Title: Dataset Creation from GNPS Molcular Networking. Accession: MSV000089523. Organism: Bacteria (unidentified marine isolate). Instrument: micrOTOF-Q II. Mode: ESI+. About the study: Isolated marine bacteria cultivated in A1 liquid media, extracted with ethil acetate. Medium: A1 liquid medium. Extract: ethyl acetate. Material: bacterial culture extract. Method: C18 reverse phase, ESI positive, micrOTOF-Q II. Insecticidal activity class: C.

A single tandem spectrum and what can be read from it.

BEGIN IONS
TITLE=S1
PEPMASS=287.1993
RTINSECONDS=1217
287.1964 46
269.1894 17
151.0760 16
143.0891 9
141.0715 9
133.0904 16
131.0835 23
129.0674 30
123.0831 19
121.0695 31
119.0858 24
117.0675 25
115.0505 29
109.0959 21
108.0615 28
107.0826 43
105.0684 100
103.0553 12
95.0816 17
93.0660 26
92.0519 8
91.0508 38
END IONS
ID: Ion C19H27O2+, likely [M+H]+ of C19H26O2; structure open.
